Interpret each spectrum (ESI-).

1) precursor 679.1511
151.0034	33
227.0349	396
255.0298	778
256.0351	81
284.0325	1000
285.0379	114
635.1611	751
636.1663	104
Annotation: C30H31O18-; most likely C30H32O18 as [M-H]-. No structure assigned. Collision energy 27.5.

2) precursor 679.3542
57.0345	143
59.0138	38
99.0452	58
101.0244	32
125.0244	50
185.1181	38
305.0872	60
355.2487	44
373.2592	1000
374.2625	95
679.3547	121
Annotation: Tentative composition C32H55O15-. Collision energy 27.5.

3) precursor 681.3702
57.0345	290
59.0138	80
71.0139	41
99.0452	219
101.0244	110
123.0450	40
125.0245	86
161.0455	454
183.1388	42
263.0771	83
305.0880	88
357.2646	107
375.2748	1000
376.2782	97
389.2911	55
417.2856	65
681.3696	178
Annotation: C32H57O15-; most likely C32H58O15 as [M-H]-. No structure assigned. Collision energy 27.5.

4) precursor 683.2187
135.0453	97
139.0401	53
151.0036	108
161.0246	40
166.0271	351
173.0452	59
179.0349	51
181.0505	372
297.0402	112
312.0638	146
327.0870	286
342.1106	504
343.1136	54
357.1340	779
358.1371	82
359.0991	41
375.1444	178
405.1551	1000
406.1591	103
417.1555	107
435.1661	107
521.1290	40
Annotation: Tentative composition C31H39O17-. Collision energy 27.5.

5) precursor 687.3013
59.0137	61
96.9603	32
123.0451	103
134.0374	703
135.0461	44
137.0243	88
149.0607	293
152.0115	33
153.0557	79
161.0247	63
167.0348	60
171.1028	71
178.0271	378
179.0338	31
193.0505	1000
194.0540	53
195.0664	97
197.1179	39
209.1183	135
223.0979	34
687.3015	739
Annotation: Fragments with one fitting formula: 171.1028 C9H15O3-, 153.0557 C8H9O3-, 123.0451 C7H7O2-, 59.0137 C2H3O2-. No formula scored well. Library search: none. Collision energy 27.5.

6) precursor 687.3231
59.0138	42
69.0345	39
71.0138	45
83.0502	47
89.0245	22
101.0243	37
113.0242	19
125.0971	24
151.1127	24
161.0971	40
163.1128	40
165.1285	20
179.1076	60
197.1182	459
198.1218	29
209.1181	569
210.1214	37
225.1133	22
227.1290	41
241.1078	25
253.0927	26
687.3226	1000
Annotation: C33H51O15-; most likely C33H52O15 as [M-H]-. No structure assigned. Collision energy 27.5.
Annotated peaks: m/z 687.3226 C33H51O15- (precursor); m/z 227.1290 C12H19O4-; m/z 209.1181 C12H17O3-; m/z 197.1182 C11H17O3-; m/z 179.1076 C11H15O2-; m/z 163.1128 C11H15O-; m/z 161.0971 C11H13O-; m/z 151.1127 C10H15O-; m/z 125.0971 C8H13O-; m/z 101.0243 C4H5O3-; m/z 83.0502 C5H7O-; m/z 71.0138 C3H3O2-; m/z 69.0345 C4H5O-; m/z 59.0138 C2H3O2-

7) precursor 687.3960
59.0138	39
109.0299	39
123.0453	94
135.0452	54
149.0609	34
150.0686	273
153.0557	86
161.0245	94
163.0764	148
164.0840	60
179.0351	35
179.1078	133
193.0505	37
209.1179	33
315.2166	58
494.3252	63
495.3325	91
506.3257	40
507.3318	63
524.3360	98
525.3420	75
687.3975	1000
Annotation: Fragments with one fitting formula: 123.0453 C7H7O2-, 109.0299 C6H5O2-, 59.0138 C2H3O2-. No formula scored well. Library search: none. Collision energy 27.5.

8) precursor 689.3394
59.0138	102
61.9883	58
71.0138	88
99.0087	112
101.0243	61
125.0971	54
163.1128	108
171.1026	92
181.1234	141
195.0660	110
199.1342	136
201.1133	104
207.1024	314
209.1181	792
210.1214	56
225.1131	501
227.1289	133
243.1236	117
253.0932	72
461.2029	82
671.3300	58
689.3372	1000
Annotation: Fragments with one fitting formula: 101.0243 C4H5O3-, 99.0087 C4H3O3-, 71.0138 C3H3O2-, 59.0138 C2H3O2-. No formula scored well. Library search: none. Collision energy 27.5.

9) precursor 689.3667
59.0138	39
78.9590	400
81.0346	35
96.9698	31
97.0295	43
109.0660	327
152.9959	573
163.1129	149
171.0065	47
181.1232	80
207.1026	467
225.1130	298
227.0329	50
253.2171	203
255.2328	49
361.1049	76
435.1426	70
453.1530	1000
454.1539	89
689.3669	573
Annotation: Composition C34H58O12P-; not identified further. Class: Glycerophospholipids. Collision energy 27.5.
Annotated peaks: m/z 689.3669 C34H58O12P- (precursor); m/z 227.0329 C6H12O7P-; m/z 207.1026 C12H15O3-; m/z 181.1232 C11H17O2-; m/z 171.0065 C3H8O6P-; m/z 163.1129 C11H15O-; m/z 152.9959 C3H6O5P-; m/z 109.0660 C7H9O-; m/z 97.0295 C5H5O2-; m/z 78.9590 O3P-

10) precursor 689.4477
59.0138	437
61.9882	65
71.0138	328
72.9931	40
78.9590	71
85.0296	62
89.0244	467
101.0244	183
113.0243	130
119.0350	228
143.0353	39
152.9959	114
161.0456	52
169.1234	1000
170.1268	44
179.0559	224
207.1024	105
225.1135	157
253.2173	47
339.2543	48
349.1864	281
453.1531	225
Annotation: Tentative composition C36H65O12-. Collision energy 27.5.
Annotated peaks: m/z 339.2543 C20H35O4-; m/z 253.2173 C16H29O2-; m/z 225.1135 C12H17O4-; m/z 179.0559 C6H11O6-; m/z 169.1234 C10H17O2-; m/z 161.0456 C6H9O5-; m/z 119.0350 C4H7O4-; m/z 113.0243 C5H5O3-; m/z 101.0244 C4H5O3-; m/z 89.0244 C3H5O3-; m/z 85.0296 C4H5O2-; m/z 72.9931 C2HO3-; m/z 71.0138 C3H3O2-; m/z 59.0138 C2H3O2-

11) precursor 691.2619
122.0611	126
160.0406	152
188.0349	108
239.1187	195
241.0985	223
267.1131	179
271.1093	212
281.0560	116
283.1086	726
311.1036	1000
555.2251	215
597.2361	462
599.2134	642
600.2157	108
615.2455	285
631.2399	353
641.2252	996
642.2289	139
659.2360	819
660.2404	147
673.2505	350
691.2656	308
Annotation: Fragments with one fitting formula: 122.0611 C7H8NO-. Tentative formulas, best first: C34H42F2N2O9P- (97% of fragment height); C35H42ClF2N2O8- (97% of fragment height). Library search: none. Collision energy 27.5.

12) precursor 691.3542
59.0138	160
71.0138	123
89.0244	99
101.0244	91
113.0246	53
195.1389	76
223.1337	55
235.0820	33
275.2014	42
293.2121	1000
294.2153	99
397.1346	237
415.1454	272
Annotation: Tentative composition C33H55O15-. Collision energy 27.5.

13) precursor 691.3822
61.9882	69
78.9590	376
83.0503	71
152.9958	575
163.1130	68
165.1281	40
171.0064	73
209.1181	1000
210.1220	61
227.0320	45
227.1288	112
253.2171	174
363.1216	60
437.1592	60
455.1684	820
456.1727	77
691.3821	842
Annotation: Tentative composition C34H60O12P-. Collision energy 27.5.
Annotated peaks: m/z 691.3821 C34H60O12P- (precursor); m/z 437.1592 C18H30O10P-; m/z 363.1216 C15H24O8P-; m/z 227.1288 C12H19O4-; m/z 209.1181 C12H17O3-; m/z 171.0064 C3H8O6P-; m/z 165.1281 C11H17O-; m/z 163.1130 C11H15O-; m/z 152.9958 C3H6O5P-; m/z 83.0503 C5H7O-; m/z 78.9590 O3P-

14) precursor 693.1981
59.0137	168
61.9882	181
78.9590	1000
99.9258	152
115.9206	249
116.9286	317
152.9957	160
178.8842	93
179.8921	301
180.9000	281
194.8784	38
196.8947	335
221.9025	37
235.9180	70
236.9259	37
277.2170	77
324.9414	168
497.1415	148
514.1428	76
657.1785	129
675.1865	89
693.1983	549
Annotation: Precursor loses 2 H2O to 657.1785. Fragments with one fitting formula: 59.0137 C2H3O2-. No formula scored well. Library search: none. Collision energy 27.5.

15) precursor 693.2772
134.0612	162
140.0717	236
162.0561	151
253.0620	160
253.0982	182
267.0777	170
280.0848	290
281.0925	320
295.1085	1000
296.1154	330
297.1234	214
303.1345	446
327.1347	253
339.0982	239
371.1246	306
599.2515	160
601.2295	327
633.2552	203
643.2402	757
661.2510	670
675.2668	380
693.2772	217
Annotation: Composition C35H41N4O11-; not identified further. Collision energy 27.5.

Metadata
Organism listed for the study: Canna indica
Acquired on: Q Exactive
Title: Reference metabolome of Canna indica, several tissues, redundant spectra removed
